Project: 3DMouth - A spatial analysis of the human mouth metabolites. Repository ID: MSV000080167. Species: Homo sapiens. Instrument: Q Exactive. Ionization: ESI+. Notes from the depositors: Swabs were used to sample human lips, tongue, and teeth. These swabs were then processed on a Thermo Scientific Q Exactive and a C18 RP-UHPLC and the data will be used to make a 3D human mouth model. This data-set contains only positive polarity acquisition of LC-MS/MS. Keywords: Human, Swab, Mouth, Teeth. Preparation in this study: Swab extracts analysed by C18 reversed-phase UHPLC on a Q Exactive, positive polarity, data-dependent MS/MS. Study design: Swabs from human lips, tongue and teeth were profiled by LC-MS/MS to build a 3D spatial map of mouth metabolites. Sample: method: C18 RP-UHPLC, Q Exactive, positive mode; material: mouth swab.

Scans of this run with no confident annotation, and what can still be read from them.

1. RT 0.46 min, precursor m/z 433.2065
83.050:7 C5H7O+,101.060:2,111.044:13 C6H7O2+,113.060:2,127.075:4 C7H11O2+,129.055:6 C6H9O3+,155.070:100,156.073:10,173.081:21 C8H13O4+,174.084:3,217.107:16 C10H17O5+,218.110:2,261.133:2,389.180:8 C18H29O9+,433.206:34 C20H33O10+ precursor
Which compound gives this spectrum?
[M+H]+ of C20H32O10; best candidate, uncertain: 1,4,7,14,17,20-hexaoxacyclohexacosane-8,13,21,26-tetrone, O=C1CCCCC(=O)OCCOCCOC(=O)CCCCC(=O)OCCOCCO1. Likely class: Carboxylic acids and derivatives. (p = 0.67).
Ranked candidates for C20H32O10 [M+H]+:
- 67% 1,4,7,14,17,20-hexaoxacyclohexacosane-8,13,21,26-tetrone, O=C1CCCCC(=O)OCCOCCOC(=O)CCCCC(=O)OCCOCCO1
- 33% something else

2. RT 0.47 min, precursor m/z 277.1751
100.077:39 C5H10NO+,102.092:19 C5H12NO+,112.077:10 C6H10NO+,114.091:40 C6H12NO+,114.116:9,115.096:5,130.088:35 C6H12NO2+,146.119:24 C7H16NO2+,149.025:66 C8H5O3+,155.072:8,163.030:8,173.083:9 C8H13O4+,174.112:54 C8H16NO3+,181.040:5,207.056:5,233.072:9,251.084:11,277.176:100 C12H25N2O5+ precursor
Best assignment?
Likely formula C12H24N2O5 ([M+H]+, ion C12H25N2O5+). Likely class: Oxazinanes. A better scan would help confirm this. (p = 0.83).
Ranked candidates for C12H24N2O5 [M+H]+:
- 12% [O-][N+]1(CCOCC[N+]2([O-])CCOCC2)CCOCC1 (in silico)
- 3% 4-[2-(2-morpholin-4-yloxyethoxy)ethoxy]morpholine, C(CON1CCOCC1)OCCON1CCOCC1
- 85% something else

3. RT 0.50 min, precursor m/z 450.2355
83.051:6 C5H7O+,111.044:12 C6H7O2+,114.092:17,127.077:2,129.056:7 C6H9O3+,155.070:100,156.074:12,158.119:3,173.081:22 C8H13O4+,217.107:20 C10H17O5+,261.136:2,345.158:2,389.188:9,433.153:4,433.206:94 C20H33O10+,434.209:27
Annotation?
[M+NH4]+ of C20H32O10, probably 1,4,7,14,17,20-hexaoxacyclohexacosane-8,13,21,26-tetrone, O=C1CCCCC(=O)OCCOCCOC(=O)CCCCC(=O)OCCOCCO1. Likely class: Carboxylic acids and derivatives. (p = 0.73).
Ranked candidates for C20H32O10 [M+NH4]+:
- 73% 1,4,7,14,17,20-hexaoxacyclohexacosane-8,13,21,26-tetrone, O=C1CCCCC(=O)OCCOCCOC(=O)CCCCC(=O)OCCOCCO1
- 27% something else
